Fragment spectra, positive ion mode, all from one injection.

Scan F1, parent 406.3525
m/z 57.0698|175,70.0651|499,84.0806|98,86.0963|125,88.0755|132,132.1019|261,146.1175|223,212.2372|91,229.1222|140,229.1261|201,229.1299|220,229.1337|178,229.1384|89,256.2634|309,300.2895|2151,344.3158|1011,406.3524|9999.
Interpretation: Tentatively CCCCCCCCCCCCN(CCOCCO)CCOCCOCCO or a related isomer (C22H47NO5, [M+H]+). Collision energy 30.
Fragment ions: 406.3524 = C22H48NO5+ precursor | 344.3158 = C20H42NO3+ (C2H6O2 lost) | 300.2895 = C18H38NO2+ | 256.2634 = C16H34NO+ | 212.2372 = C14H30N+ | 146.1175 = C7H16NO2+ | 132.1019 = C6H14NO2+ | 88.0755 = C4H10NO+ | 86.0963 = C5H12N+ | 84.0806 = C5H10N+ | 70.0651 = C4H8N+ | 57.0698 = C4H9+
Ranked candidates for C22H47NO5 [M+H]+: CCCCCCCCCCCCN(CCOCCO)CCOCCOCCO 68% | CCCCCCCCCCCCN(CCO)CCOCCOCCOCCO 3% | none of these 29%

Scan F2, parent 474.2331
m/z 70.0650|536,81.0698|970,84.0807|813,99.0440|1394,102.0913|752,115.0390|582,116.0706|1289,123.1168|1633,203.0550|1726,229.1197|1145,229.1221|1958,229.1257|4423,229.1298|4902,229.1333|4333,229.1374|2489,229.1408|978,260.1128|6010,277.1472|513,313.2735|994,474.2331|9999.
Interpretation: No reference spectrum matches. Formula: undetermined. By mass alone: 123.1168 C9H15+, 116.0706 C5H10NO2+, 115.0390 C5H7O3+, 102.0913 C5H12NO+, 99.0440 C5H7O2+, 84.0807 C5H10N+, 81.0698 C6H9+, 70.0650 C4H8N+. Collision energy 30.

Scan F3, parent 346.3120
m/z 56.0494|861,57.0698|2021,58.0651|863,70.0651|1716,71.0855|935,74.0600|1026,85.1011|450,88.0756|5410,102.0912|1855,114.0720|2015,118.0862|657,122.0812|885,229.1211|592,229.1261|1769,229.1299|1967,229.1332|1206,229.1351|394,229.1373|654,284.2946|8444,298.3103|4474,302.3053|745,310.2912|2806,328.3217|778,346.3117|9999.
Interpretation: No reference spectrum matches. Formula: undetermined. Neutral losses: 2 H2O to 310.2912. By mass alone: 122.0812 C4H12NO3+, 118.0862 C5H12NO2+, 102.0912 C5H12NO+, 88.0756 C4H10NO+, 85.1011 C6H13+, 74.0600 C3H8NO+, 71.0855 C5H11+, 70.0651 C4H8N+, 58.0651 C3H8N+, 57.0698 C4H9+, 56.0494 C3H6N+. Possible markers: 70.0651 (proline immonium). Collision energy 30.
